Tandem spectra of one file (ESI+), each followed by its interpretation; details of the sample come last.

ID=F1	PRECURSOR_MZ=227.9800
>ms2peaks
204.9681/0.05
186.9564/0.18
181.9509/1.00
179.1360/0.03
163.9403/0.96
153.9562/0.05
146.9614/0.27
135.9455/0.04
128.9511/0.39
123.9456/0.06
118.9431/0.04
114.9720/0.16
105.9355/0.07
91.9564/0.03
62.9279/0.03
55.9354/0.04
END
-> Likely inorganic or metal-containing ion. Confidence 0.80. Retention 35.7 min.

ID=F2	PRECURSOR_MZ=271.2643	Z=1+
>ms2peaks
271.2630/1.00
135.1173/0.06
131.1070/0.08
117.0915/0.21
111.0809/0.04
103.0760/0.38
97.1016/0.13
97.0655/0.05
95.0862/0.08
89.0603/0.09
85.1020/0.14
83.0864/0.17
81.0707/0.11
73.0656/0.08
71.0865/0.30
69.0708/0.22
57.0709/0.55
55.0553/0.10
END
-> By mass alone: 117.0915 C6H13O2+, 103.0760 C5H11O2+, 97.1016 C7H13+, 89.0603 C4H9O2+, 85.1020 C6H13+, 83.0864 C6H11+, 73.0656 C4H9O+, 71.0865 C5H11+, 69.0708 C5H9+. Commonly read as 89.0603 (polyethylene glycol unit), though other structures fit. Retention 35.7 min.

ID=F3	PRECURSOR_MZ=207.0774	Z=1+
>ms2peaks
207.0766/0.12 = C10H11N2O3+ precursor
175.0504/1.00 = C9H7N2O2+ loss of CH4O
106.0293/0.34 = C6H4NO+
END
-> Best ion formula, uncertain: C10H11N2O3+. Confidence 0.66. Retention 35.7 min.

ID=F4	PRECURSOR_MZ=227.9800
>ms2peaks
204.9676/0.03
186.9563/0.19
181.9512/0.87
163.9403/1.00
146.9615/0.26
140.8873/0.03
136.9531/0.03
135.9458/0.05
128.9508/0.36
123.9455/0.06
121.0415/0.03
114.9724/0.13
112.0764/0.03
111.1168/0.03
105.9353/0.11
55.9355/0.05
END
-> Likely inorganic or metal-containing ion. Confidence 0.80. Retention 35.7 min.

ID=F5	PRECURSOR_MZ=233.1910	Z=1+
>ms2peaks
233.1900/1.00 = C16H25O+ precursor
215.1797/0.31
173.1328/0.13 = C13H17+ loss of C3H8O
163.1115/0.14
151.1118/0.13 = C10H15O+ loss of C6H10
147.1171/0.16 = C11H15+ loss of C5H10O
135.1171/0.25 = C10H15+ loss of C6H10O
133.1013/0.25 = C10H13+
123.1175/0.14 = C9H15+
121.1017/0.29 = C9H13+
119.0861/0.15 = C9H11+
109.1018/0.30 = C8H13+
107.0862/0.17 = C8H11+
95.0863/0.29 = C7H11+
95.0499/0.13 = C6H7O+
93.0705/0.19 = C7H9+
81.0708/0.24 = C6H9+
67.0553/0.23 = C5H7+
END
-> Composition C16H25O+; not identified further. Confidence 1.00. Retention 35.7 min.

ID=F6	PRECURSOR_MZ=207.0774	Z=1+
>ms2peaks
207.0764/0.13 = C10H11N2O3+ precursor
175.0504/1.00 = C9H7N2O2+ loss of CH4O
106.0293/0.32 = C6H4NO+
END
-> C10H11N2O3+; most likely C10H10N2O3 as [M+H]+. No structure assigned. Confidence 0.77. Retention 35.7 min.

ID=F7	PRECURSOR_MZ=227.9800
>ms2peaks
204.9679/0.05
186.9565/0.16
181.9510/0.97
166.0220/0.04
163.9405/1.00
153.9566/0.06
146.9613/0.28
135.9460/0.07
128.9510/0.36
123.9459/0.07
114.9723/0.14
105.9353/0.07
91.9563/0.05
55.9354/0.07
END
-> Likely inorganic or metal-containing ion. Confidence 0.80. Retention 35.7 min.

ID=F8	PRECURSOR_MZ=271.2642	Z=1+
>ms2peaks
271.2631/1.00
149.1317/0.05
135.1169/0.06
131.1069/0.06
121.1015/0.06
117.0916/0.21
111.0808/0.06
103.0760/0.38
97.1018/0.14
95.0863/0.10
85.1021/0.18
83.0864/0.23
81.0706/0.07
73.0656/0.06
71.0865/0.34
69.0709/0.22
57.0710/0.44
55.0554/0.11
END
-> By mass alone: 117.0916 C6H13O2+, 103.0760 C5H11O2+, 97.1018 C7H13+, 85.1021 C6H13+, 83.0864 C6H11+, 73.0656 C4H9O+, 71.0865 C5H11+, 69.0709 C5H9+. Retention 35.7 min.

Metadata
Source: Streptomyces coelicolor
Instrument: Diones UltiMate 3000
Preparation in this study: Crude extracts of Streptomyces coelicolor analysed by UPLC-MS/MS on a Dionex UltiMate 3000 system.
Study: Streptomyces data August 2019
